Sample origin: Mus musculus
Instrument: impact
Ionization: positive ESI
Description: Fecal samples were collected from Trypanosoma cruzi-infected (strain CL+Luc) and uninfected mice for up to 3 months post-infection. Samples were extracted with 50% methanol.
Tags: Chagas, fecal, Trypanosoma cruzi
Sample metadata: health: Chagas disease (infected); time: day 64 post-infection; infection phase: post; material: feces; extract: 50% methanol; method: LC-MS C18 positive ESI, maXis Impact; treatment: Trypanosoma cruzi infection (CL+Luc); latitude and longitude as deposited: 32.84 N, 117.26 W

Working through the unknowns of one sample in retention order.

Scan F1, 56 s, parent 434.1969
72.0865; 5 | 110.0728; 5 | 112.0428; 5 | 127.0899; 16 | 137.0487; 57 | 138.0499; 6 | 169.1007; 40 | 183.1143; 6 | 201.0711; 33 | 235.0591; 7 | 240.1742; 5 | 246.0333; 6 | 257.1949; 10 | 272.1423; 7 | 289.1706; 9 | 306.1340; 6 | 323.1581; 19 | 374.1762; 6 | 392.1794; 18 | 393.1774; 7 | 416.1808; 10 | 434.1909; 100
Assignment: Neutral losses: C2H4O2 to 374.1762, C6H10O5 to 272.1423.

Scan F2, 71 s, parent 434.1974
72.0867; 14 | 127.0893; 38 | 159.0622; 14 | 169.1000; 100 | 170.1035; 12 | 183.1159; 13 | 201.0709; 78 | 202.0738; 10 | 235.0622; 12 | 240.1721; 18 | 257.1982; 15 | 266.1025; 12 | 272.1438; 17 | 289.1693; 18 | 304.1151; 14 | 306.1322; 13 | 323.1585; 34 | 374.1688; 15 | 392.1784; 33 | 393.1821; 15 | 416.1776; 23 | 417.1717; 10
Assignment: Neutral losses: NH3 to 417.1717, C6H10O5 to 272.1438.

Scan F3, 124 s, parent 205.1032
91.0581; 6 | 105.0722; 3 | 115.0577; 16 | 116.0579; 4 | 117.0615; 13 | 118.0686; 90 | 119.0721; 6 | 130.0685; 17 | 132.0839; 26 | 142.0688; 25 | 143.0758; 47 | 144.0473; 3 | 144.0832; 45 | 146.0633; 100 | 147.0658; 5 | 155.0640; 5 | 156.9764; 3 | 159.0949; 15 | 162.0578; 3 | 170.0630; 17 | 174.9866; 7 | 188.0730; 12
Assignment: Tentative formulas, best first: C8H17N2O2S+ (score 0.47, explains 79%).

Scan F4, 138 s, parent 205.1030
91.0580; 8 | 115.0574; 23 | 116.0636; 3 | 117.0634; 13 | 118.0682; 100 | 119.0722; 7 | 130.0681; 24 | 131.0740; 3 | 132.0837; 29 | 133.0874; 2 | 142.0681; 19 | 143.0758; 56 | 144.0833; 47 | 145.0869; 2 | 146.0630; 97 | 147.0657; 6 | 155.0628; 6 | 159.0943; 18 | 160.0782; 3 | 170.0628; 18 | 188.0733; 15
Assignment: Tentative formulas, best first: C8H17N2O2S+ (score 0.54, explains 65%). Top candidate: [M+H]+ of C8H16N2O2S. Assuming C8H17N2O2S+: main product ions: 188.0733 C8H14NO2S+, 146.0630 C6H12NOS+, 142.0681 C7H12NS+, 132.0837 C6H14NS+, 130.0681 C6H12NS+, 118.0682 C5H12NS+, 115.0574 C6H11S+, 91.0580 C4H11S+.

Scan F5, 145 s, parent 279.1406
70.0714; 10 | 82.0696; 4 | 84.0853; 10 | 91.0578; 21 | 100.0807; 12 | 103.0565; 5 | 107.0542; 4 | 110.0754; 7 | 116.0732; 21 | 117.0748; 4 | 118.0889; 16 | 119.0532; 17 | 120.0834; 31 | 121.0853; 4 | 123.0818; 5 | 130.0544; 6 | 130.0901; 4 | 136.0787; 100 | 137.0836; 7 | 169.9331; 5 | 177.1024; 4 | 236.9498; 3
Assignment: Best ion formula, uncertain: C19H19O2+. The call may need more than this one scan. Some main peaks are unassigned, so the spectrum may be mixed.

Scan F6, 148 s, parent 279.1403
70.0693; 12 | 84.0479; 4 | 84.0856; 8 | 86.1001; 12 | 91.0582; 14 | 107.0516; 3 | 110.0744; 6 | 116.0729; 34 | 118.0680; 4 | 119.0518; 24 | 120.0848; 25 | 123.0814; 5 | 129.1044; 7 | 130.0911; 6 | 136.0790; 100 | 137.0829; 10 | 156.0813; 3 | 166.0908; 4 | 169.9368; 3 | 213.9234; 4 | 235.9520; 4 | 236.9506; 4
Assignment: Best ion formula, uncertain: C11H23N2O4S+. The call may need more than this one scan.
Peaks:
91.0582 = C4H11S+
118.0680 = C5H12NS+
119.0518 = C5H11OS+
120.0848 = C5H14NS+
123.0814 = C8H11O+
129.1044 = C6H13N2O+
136.0790 = C5H14NOS+
166.0908 = C6H16NO2S+

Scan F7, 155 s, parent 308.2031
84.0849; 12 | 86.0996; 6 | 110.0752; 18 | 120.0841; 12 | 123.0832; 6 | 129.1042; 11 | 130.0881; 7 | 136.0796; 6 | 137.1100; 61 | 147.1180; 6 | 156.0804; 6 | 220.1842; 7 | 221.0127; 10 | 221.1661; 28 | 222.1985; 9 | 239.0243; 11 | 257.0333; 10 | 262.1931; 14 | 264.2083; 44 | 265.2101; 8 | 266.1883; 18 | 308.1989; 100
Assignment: By mass alone: 147.1180 C11H15+, 130.0881 C6H12NO2+, 129.1042 C6H13N2O+.

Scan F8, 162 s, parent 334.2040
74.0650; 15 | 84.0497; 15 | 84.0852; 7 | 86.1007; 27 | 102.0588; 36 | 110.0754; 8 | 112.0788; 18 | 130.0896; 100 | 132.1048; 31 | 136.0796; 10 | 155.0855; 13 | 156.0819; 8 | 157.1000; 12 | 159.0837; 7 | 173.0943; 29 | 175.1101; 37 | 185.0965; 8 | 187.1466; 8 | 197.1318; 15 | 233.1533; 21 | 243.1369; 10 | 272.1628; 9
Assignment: Best ion formula, uncertain: C16H32NO4S+. The call may need more than this one scan. Some main peaks are unassigned, so the spectrum may be mixed.

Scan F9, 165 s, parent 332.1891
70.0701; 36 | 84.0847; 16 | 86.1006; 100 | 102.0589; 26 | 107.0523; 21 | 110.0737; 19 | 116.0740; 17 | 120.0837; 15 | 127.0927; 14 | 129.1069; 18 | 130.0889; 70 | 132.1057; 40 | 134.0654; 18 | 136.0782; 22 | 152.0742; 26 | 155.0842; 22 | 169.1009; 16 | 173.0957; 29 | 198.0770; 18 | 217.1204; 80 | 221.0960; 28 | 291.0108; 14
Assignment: Best ion formula, uncertain: C19H26NO4+. This scan alone may not settle the call. Some main peaks are unassigned, so the spectrum may be mixed.

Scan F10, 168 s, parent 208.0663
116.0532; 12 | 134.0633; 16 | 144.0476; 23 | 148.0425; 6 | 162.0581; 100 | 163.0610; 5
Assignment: Ion C7H14NO4S+, likely [M+H]+ of C7H13NO4S; structure open. Likely class: Carboxylic acids and derivatives.
Peaks:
116.0532 = C5H10NS+ loss of C2H4O4
134.0633 = C5H12NOS+ loss of C2H2O3
144.0476 = C6H10NOS+ loss of CH2O2 + H2O
148.0425 = C5H10NO2S+ loss of C2H4O2
162.0581 = C6H12NO2S+ loss of CH2O2

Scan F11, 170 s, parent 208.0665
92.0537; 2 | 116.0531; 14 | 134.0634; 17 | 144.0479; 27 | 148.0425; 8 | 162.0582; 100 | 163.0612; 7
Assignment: Ion C7H14NO4S+, likely [M+H]+ of C7H13NO4S; structure open. Likely class: Carboxylic acids and derivatives.
Peaks:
116.0531 = C5H10NS+ loss of C2H4O4
134.0634 = C5H12NOS+ loss of C2H2O3
144.0479 = C6H10NOS+ loss of CH2O2 + H2O
148.0425 = C5H10NO2S+ loss of C2H4O2
162.0582 = C6H12NO2S+ loss of CH2O2

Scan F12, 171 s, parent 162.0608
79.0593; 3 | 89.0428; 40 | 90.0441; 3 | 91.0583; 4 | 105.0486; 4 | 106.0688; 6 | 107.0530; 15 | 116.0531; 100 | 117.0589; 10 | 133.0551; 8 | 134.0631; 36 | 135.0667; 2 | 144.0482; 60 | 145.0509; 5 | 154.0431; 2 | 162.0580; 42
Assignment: Ion C6H12NO2S+, likely [M+H]+ of C6H11NO2S; structure open.
Peaks:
89.0428 = C4H9S+ loss of C2H3NO2
106.0688 = C4H12NS+ loss of C2O2
107.0530 = C4H11OS+ loss of C2HNO
116.0531 = C5H10NS+ loss of CH2O2
134.0631 = C5H12NOS+ loss of CO
144.0482 = C6H10NOS+ loss of H2O
162.0580 = precursor

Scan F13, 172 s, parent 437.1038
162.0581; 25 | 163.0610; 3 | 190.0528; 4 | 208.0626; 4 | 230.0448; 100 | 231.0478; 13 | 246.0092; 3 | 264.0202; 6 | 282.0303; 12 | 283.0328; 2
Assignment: Tentative formulas, best first: C19H21N2O8S+ (score 0.14, explains 97%).

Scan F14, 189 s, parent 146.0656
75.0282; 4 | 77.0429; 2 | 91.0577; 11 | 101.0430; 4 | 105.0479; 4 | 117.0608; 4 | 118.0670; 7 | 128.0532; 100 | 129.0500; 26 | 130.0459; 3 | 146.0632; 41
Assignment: Ion C6H12NOS+, likely [M+H]+ of C6H11NOS; structure open.
Peaks:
75.0282 = C3H7S+ loss of C3H5NO
91.0577 = C4H11S+ loss of C2HNO
101.0430 = C5H9S+ loss of CH3NO
128.0532 = C6H10NS+ loss of H2O
146.0632 = precursor

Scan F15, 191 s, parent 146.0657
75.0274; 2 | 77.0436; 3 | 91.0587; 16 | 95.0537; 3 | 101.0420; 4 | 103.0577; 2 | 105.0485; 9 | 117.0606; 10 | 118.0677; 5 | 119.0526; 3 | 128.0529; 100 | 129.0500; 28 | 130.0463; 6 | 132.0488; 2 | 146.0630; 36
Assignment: Ion C6H12NOS+, likely [M+H]+ of C6H11NOS; structure open.
Peaks:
91.0587 = C4H11S+ loss of C2HNO
101.0420 = C5H9S+ loss of CH3NO
118.0677 = C5H12NS+ loss of CO
128.0529 = C6H10NS+ loss of H2O
146.0630 = precursor

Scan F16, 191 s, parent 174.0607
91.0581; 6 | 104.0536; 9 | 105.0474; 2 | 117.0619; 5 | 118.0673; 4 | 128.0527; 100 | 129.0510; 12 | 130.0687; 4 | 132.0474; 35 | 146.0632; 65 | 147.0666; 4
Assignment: Tentative formulas, best first: C7H12NO2S+ (score 0.67, explains 76%). Top candidate: [M+H]+ of C7H11NO2S. Assuming C7H12NO2S+: main product ions: 146.0632 C6H12NOS+, 132.0474 C5H10NOS+, 128.0527 C6H10NS+, 104.0536 C4H10NS+, 91.0581 C4H11S+.

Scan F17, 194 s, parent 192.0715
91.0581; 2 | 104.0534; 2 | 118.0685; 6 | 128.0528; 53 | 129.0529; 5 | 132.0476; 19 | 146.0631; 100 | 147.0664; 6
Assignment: Ion C7H14NO3S+, likely [M+H]+ of C7H13NO3S; structure open. This scan alone may not settle the call.
Peaks:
118.0685 = C5H12NS+ loss of C2H2O3
128.0528 = C6H10NS+ loss of CH2O2 + H2O
132.0476 = C5H10NOS+ loss of C2H4O2
146.0631 = C6H12NOS+ loss of CH2O2
Chance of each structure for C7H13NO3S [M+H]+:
N-acetyl-dl-methionine, CSCCC(NC(C)=O)C(=O)O 37%
CC(=O)CNC(CCS)C(=O)O 3%
something else 60%

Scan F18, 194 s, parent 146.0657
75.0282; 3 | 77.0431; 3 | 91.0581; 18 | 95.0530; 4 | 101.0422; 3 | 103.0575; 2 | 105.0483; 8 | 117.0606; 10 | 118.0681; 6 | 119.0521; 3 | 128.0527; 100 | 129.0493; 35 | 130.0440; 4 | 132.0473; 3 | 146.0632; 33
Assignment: Ion C6H12NOS+, likely [M+H]+ of C6H11NOS; structure open.
Peaks:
91.0581 = C4H11S+ loss of C2HNO
118.0681 = C5H12NS+ loss of CO
128.0527 = C6H10NS+ loss of H2O
146.0632 = precursor

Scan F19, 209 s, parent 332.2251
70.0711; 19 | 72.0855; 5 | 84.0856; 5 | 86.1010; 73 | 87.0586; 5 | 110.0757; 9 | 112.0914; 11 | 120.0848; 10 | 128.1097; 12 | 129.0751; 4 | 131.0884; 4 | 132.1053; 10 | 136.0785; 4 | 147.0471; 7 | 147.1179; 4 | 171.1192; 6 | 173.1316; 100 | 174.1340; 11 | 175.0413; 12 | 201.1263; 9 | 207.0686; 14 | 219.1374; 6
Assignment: Best ion formula, uncertain: C20H30NO3+. The call may need more than this one scan. Some main peaks are unassigned, so the spectrum may be mixed.

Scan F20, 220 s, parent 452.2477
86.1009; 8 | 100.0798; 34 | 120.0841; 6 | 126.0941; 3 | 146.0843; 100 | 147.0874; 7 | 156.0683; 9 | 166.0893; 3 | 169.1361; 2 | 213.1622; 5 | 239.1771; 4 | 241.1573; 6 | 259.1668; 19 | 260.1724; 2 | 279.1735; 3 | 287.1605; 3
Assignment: Best ion formula, uncertain: C20H38NO10+. The call may need more than this one scan. Some main peaks are unassigned, so the spectrum may be mixed.

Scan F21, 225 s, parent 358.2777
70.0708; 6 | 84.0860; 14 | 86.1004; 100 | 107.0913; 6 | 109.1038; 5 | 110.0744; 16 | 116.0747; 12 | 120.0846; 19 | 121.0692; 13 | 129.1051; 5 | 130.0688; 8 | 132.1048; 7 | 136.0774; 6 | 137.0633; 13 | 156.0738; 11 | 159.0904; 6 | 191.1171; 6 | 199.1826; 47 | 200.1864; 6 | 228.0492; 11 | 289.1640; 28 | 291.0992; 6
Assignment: Best ion formula, uncertain: C20H40NO2S+. The call may need more than this one scan. Some main peaks are unassigned, so the spectrum may be mixed.

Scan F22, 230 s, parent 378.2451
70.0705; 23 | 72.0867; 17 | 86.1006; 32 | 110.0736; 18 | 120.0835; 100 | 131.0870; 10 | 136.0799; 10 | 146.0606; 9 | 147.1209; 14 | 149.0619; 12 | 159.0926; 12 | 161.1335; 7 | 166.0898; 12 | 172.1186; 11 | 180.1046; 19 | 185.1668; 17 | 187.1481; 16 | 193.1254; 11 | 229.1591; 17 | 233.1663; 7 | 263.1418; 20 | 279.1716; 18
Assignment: Best ion formula, uncertain: C20H32N3O4+. Some main peaks are unassigned, so the spectrum may be mixed.
